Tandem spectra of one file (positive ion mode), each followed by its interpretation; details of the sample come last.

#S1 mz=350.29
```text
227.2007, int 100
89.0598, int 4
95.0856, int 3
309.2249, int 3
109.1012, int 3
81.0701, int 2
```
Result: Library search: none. No formula scored well. RT = 639 s

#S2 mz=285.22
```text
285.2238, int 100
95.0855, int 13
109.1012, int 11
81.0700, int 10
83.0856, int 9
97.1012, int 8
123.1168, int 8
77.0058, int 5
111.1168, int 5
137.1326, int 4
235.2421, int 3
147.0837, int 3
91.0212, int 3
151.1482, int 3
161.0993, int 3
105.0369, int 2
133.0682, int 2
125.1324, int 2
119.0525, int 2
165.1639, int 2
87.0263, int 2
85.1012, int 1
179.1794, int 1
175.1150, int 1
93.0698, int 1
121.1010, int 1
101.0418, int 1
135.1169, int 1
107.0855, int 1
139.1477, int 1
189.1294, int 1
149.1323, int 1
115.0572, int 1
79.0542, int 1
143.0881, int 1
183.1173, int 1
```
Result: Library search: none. No formula scored well. Small ions: 165.1639 C12H21+, 151.1482 C11H19+, 149.1323 C11H17+, 139.1477 C10H19+, 137.1326 C10H17+, 135.1169 C10H15+, 125.1324 C9H17+, 123.1168 C9H15+, 121.1010 C9H13+, 111.1168 C8H15+, 109.1012 C8H13+, 107.0855 C8H11+, 97.1012 C7H13+, 95.0855 C7H11+, 93.0698 C7H9+, 85.1012 C6H13+, 83.0856 C6H11+, 81.0700 C6H9+, 79.0542 C6H7+. RT = 647 s

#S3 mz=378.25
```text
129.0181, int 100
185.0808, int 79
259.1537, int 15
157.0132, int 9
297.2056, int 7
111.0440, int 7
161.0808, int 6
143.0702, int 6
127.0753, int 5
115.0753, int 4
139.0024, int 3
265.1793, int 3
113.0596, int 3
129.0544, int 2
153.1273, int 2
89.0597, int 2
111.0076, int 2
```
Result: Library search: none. No formula scored well. Small ions: 161.0808 C7H13O4+, 157.0132 C6H5O5+, 143.0702 C7H11O3+, 127.0753 C7H11O2+, 111.0440 C6H7O2+. RT = 634 s

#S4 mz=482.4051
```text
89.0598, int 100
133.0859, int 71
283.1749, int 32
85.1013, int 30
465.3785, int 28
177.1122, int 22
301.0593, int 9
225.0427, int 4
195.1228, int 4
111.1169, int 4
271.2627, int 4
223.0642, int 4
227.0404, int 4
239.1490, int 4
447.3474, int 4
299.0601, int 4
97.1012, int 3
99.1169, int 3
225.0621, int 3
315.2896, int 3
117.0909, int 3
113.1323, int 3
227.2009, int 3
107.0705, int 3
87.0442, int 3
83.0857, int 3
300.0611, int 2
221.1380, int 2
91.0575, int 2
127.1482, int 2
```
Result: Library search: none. No formula scored well. Small ions: 133.0859 C6H13O3+, 89.0598 C4H9O2+, 85.1013 C6H13+. Commonly read as 133.0859 (polyethylene glycol unit), 89.0598 (polyethylene glycol unit), though other structures fit. RT = 652 s

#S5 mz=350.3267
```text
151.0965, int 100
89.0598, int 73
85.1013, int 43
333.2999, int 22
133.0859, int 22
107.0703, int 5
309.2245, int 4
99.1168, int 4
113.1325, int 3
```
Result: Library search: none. No formula scored well. Small ions: 151.0965 C6H15O4+, 133.0859 C6H13O3+, 107.0703 C4H11O3+, 89.0598 C4H9O2+, 85.1013 C6H13+. Commonly read as 133.0859 (polyethylene glycol unit), 89.0598 (polyethylene glycol unit), though other structures fit. RT = 653 s

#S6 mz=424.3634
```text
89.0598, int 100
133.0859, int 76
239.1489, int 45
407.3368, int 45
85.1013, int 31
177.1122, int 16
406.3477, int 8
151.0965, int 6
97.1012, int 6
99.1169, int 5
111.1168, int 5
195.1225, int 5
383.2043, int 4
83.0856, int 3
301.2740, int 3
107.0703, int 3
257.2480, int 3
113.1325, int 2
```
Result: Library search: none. No formula scored well. Small ions: 151.0965 C6H15O4+, 133.0859 C6H13O3+, 111.1168 C8H15+, 99.1169 C7H15+, 97.1012 C7H13+, 89.0598 C4H9O2+, 85.1013 C6H13+. Commonly read as 133.0859 (polyethylene glycol unit), 89.0598 (polyethylene glycol unit), though other structures fit. RT = 639 s

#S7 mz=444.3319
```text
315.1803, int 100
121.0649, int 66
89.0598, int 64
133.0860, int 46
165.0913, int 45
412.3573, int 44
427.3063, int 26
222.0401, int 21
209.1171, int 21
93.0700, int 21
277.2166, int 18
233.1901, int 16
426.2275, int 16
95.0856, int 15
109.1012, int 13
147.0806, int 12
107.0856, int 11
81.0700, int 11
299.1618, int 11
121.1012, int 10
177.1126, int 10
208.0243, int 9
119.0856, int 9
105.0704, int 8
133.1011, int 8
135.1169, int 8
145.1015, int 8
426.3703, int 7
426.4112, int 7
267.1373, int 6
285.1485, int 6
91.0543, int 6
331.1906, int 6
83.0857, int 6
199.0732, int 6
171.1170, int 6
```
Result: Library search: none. No formula scored well. Small ions: 171.1170 C13H15+, 165.0913 C10H13O2+, 145.1015 C11H13+, 135.1169 C10H15+, 133.1011 C10H13+, 133.0860 C6H13O3+, 121.1012 C9H13+, 121.0649 C8H9O+, 119.0856 C9H11+, 109.1012 C8H13+, 107.0856 C8H11+, 105.0704 C8H9+, 95.0856 C7H11+, 93.0700 C7H9+, 91.0543 C7H7+, 89.0598 C4H9O2+, 83.0857 C6H11+, 81.0700 C6H9+. Commonly read as 133.0860 (polyethylene glycol unit), 89.0598 (polyethylene glycol unit), though other structures fit. RT = 627 s

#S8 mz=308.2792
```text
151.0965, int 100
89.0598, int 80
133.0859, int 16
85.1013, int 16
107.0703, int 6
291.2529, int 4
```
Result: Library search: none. No formula scored well. Small ions: 151.0965 C6H15O4+, 107.0703 C4H11O3+, 89.0598 C4H9O2+, 85.1013 C6H13+. Commonly read as 89.0598 (polyethylene glycol unit), though other structures fit. RT = 620 s

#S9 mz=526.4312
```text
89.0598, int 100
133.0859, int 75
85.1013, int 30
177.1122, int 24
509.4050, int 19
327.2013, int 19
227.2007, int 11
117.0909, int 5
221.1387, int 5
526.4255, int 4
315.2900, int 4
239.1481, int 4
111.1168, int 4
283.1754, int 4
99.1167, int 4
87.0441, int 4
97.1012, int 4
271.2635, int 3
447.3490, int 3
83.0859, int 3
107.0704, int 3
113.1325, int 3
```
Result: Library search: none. No formula scored well. Small ions: 133.0859 C6H13O3+, 117.0909 C6H13O2+, 89.0598 C4H9O2+, 85.1013 C6H13+. Commonly read as 133.0859 (polyethylene glycol unit), 89.0598 (polyethylene glycol unit), though other structures fit. RT = 651 s

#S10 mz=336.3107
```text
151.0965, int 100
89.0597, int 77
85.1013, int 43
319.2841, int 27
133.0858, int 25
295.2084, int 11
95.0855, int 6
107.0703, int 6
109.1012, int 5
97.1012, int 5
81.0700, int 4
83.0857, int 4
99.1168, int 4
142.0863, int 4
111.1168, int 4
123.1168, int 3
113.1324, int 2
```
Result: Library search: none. No formula scored well. Small ions: 151.0965 C6H15O4+, 133.0858 C6H13O3+, 109.1012 C8H13+, 107.0703 C4H11O3+, 97.1012 C7H13+, 95.0855 C7H11+, 89.0597 C4H9O2+, 85.1013 C6H13+. Commonly read as 133.0858 (polyethylene glycol unit), 89.0597 (polyethylene glycol unit), though other structures fit. RT = 640 s

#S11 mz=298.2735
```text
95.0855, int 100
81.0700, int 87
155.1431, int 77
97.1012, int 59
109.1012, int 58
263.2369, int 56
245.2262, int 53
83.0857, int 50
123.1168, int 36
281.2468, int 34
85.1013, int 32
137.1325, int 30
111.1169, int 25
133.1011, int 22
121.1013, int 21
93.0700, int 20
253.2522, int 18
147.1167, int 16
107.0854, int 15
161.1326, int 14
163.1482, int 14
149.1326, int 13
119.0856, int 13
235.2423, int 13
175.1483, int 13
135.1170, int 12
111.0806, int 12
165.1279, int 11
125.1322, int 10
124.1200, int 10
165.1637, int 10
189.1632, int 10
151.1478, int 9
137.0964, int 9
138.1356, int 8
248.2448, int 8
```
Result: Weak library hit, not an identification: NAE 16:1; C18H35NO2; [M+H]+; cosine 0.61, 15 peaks. No formula scored well. Small ions: 165.1637 C12H21+, 155.1431 C10H19O+, 151.1478 C11H19+, 137.1325 C10H17+, 125.1322 C9H17+, 123.1168 C9H15+, 111.1169 C8H15+, 111.0806 C7H11O+, 109.1012 C8H13+, 97.1012 C7H13+, 95.0855 C7H11+, 93.0700 C7H9+, 85.1013 C6H13+, 83.0857 C6H11+, 81.0700 C6H9+. RT = 632 s

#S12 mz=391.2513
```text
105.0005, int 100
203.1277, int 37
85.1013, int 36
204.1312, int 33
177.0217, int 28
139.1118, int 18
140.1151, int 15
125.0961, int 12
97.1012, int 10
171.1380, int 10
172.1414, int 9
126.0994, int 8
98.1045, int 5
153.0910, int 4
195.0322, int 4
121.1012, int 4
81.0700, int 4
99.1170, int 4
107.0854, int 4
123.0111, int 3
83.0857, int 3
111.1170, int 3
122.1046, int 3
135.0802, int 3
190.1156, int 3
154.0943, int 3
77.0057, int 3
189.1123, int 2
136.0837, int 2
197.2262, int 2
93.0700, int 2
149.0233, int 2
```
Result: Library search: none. No formula scored well. Small ions: 171.1380 C10H19O2+, 139.1118 C9H15O+, 125.0961 C8H13O+, 97.1012 C7H13+, 85.1013 C6H13+. RT = 652 s

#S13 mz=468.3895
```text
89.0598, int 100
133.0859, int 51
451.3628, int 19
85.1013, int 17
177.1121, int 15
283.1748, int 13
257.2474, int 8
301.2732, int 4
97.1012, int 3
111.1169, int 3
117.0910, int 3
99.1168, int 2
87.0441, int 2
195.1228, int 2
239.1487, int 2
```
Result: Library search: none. No formula scored well. Small ions: 133.0859 C6H13O3+, 89.0598 C4H9O2+, 85.1013 C6H13+. Commonly read as 133.0859 (polyethylene glycol unit), 89.0598 (polyethylene glycol unit), though other structures fit. RT = 653 s

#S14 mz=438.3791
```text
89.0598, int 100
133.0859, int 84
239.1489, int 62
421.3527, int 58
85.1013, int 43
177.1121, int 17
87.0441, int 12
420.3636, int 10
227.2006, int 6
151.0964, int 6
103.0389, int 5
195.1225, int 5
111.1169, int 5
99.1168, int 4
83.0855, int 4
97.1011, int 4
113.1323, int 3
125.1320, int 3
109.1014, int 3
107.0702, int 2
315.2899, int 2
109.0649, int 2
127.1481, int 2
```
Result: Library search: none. No formula scored well. Small ions: 133.0859 C6H13O3+, 103.0389 C4H7O3+, 89.0598 C4H9O2+, 87.0441 C4H7O2+, 85.1013 C6H13+. Commonly read as 133.0859 (polyethylene glycol unit), 89.0598 (polyethylene glycol unit), though other structures fit. RT = 647 s

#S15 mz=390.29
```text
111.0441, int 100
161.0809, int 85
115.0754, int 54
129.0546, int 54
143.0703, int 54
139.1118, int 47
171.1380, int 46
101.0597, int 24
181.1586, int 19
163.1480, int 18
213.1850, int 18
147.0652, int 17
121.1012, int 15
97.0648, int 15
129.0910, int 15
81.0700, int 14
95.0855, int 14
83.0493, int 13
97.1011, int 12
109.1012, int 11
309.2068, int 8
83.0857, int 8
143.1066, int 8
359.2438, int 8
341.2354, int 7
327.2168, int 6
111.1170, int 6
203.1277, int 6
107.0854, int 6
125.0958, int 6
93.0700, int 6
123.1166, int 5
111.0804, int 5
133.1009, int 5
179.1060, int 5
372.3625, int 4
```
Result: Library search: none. No formula scored well. Small ions: 171.1380 C10H19O2+, 163.1480 C12H19+, 161.0809 C7H13O4+, 147.0652 C6H11O4+, 143.1066 C8H15O2+, 143.0703 C7H11O3+, 139.1118 C9H15O+, 129.0910 C7H13O2+, 129.0546 C6H9O3+, 125.0958 C8H13O+, 123.1166 C9H15+, 121.1012 C9H13+, 115.0754 C6H11O2+, 111.1170 C8H15+, 111.0804 C7H11O+, 111.0441 C6H7O2+, 109.1012 C8H13+, 107.0854 C8H11+, 101.0597 C5H9O2+, 97.1011 C7H13+, 97.0648 C6H9O+, 95.0855 C7H11+, 93.0700 C7H9+, 83.0857 C6H11+, 83.0493 C5H7O+, 81.0700 C6H9+. RT = 648 s

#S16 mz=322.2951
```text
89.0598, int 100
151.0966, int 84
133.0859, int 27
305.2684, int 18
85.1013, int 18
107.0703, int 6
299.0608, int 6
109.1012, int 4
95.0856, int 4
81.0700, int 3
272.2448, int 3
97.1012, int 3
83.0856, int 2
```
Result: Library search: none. No formula scored well. Small ions: 151.0966 C6H15O4+, 107.0703 C4H11O3+, 89.0598 C4H9O2+, 85.1013 C6H13+. Commonly read as 89.0598 (polyethylene glycol unit), though other structures fit. RT = 640 s

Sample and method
Source given for the study: environmental samples
Instrument: Q Exactive
Study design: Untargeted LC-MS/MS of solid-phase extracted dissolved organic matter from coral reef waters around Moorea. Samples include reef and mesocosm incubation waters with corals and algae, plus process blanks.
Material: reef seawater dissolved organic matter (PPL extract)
Extract: solid-phase extraction (PPL)
Setting: coral reef, Moorea
Title: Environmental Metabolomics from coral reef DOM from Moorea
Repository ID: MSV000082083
